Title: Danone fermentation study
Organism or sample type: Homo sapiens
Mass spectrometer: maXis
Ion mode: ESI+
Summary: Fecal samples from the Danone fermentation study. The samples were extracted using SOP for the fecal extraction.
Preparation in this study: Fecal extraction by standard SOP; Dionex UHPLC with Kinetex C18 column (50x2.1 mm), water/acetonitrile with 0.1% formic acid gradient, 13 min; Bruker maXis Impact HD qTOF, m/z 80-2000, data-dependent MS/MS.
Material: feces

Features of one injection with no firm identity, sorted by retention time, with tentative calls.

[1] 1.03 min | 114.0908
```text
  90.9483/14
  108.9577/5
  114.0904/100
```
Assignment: Composition C6H12NO+; not identified further. A better scan would help confirm this.

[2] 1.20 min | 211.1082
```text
  81.0703/6 = C6H9+
  95.0436/4
  105.0331/67 = C7H5O+
  106.0371/6
  122.0993/7
  134.9265/6
  136.1056/5
  143.9954/6
  149.0602/100 = C9H9O2+
  149.0921/5
  150.0577/5
  153.0934/6
  154.0858/5 = C8H12NO2+
  156.9753/7
  166.0518/6
  166.0859/6 = C9H12NO2+
  167.0657/6
  189.0572/7
  194.0844/6
  207.9666/6
  208.0959/5
  209.0619/9
  211.1059/23 = precursor
```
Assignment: Ion formula probably C10H15N2O3+. A better scan would help confirm this. Confidence 0.82.

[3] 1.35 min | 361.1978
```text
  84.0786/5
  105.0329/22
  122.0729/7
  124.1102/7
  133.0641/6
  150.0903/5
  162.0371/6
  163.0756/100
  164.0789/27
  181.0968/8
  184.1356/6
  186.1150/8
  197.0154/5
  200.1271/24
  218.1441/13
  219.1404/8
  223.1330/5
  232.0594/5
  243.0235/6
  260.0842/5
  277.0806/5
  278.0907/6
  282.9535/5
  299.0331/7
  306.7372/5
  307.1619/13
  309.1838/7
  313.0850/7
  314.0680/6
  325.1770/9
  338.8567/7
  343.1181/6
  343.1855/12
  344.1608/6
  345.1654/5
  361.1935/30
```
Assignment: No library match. Candidate ion formulas, none certain: C16H29N2O7+ (score 0.09, explains 57%). Mass differences fit H2O to 343.1855.

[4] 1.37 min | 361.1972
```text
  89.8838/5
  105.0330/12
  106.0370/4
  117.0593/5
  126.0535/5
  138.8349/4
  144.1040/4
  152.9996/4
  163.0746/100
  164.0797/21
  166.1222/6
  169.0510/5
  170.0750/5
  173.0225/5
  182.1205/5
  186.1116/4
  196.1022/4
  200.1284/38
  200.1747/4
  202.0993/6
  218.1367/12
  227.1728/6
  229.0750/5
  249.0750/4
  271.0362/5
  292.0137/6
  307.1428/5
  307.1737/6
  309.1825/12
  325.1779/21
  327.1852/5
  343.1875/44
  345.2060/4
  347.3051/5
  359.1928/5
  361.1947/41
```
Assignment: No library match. No formula scored well. Small ions: 166.1222 C10H16NO+.

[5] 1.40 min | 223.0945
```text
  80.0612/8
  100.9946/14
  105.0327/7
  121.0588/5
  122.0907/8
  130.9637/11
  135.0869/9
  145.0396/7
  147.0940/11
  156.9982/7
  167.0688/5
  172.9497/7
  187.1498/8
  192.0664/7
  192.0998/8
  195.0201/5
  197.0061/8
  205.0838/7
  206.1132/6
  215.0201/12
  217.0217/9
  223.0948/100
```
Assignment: Ion formula probably C10H16NaO4+. A better scan would help confirm this.

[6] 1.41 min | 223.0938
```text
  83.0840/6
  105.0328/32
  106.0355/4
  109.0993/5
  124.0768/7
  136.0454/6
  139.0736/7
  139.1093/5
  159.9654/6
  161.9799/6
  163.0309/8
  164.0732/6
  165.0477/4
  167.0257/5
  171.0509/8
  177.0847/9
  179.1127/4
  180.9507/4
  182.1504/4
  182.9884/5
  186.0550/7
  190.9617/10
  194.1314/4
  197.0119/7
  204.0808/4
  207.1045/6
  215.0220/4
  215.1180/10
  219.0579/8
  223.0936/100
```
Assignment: Ion formula probably C10H16NaO4+.

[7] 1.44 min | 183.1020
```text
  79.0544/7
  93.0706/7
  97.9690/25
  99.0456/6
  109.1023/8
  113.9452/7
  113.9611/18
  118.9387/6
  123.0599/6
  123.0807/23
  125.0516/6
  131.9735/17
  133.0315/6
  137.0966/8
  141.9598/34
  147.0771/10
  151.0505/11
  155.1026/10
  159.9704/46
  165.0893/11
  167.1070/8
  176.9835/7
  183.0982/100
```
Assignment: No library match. No formula scored well. Mass differences fit CH2O2 to 137.0966, C2H4O2 to 123.0807, C2H2O3 to 109.1023. Small ions: 167.1070 C10H15O2+, 123.0807 C8H11O+, 79.0544 C6H7+.

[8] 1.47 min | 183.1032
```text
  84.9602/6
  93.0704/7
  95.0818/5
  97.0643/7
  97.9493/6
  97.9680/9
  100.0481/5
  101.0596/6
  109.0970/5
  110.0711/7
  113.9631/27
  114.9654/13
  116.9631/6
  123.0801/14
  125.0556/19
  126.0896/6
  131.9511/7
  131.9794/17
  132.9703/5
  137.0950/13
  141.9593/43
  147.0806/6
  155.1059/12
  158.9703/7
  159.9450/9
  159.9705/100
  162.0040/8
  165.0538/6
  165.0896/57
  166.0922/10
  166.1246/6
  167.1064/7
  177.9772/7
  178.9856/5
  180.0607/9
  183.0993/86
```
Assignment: Likely inorganic or metal-containing ion. A better scan would help confirm this. Confidence 0.78.

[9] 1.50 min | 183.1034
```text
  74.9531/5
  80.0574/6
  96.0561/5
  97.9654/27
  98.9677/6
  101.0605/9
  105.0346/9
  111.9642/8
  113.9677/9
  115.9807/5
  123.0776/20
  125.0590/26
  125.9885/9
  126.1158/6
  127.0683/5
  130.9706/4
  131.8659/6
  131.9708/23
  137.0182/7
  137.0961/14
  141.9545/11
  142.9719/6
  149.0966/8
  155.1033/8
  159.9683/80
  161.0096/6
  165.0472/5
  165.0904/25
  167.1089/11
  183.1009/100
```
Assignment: Likely inorganic or metal-containing ion. A better scan would help confirm this. Confidence 0.77.

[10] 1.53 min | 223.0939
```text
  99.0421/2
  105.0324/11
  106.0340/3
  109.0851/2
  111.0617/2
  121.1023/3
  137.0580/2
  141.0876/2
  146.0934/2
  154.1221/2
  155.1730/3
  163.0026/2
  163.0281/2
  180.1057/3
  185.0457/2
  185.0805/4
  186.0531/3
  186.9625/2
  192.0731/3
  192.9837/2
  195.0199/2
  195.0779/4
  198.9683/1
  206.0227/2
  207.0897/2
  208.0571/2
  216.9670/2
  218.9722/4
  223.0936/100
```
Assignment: Ion formula probably C10H16NaO4+.

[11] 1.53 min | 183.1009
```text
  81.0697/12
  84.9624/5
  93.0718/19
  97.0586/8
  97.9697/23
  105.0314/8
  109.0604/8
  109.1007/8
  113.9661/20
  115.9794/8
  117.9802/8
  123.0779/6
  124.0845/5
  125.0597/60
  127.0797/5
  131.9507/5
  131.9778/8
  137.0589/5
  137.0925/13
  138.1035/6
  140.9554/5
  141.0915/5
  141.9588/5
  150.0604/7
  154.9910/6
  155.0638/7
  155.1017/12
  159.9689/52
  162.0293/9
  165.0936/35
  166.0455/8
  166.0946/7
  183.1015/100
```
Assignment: Composition C10H15O3+; not identified further.

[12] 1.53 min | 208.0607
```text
  95.0849/7
  97.9881/3
  101.0653/4
  105.0304/8
  116.0460/4
  116.9995/4
  123.0799/5
  128.0539/4
  144.0453/4
  148.0440/4
  155.0782/5
  160.9977/5
  162.0548/100 = C9H8NO2+
  162.0901/6
  163.0586/17
  163.1669/4
  164.0573/4
  165.1186/4
  171.0905/5
  190.0460/31
  191.0576/8
  202.9834/6
  208.0587/34 = precursor
```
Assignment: Likely formula C10H9NO4 ([M+H]+, ion C10H10NO4+). A better scan would help confirm this. Confidence 0.88.

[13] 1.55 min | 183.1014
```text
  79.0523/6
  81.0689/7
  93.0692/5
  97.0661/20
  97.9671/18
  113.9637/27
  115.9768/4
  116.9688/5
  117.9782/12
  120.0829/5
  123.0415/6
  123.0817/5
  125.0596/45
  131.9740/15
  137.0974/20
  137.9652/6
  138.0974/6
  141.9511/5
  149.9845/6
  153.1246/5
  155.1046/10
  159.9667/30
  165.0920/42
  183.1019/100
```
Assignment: Composition C10H15O3+; not identified further. A better scan would help confirm this.

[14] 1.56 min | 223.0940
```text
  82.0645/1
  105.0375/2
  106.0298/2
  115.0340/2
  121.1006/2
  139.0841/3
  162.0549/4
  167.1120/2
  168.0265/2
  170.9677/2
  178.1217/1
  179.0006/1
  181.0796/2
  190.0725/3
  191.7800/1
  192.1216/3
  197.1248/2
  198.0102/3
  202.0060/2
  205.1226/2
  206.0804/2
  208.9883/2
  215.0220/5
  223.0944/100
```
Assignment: Ion formula probably C10H16NaO4+. A better scan would help confirm this.

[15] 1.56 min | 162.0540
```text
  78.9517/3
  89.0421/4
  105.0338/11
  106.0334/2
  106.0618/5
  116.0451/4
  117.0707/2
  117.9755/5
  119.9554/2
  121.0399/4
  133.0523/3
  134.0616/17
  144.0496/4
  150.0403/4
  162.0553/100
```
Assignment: Ion formula probably C9H8NO2+. A better scan would help confirm this.

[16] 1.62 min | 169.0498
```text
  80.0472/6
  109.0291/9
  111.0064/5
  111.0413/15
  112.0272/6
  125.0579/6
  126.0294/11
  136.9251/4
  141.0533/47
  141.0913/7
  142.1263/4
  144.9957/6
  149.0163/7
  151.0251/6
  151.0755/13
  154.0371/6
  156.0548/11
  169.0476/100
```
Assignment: Ion formula probably C8H9O4+.
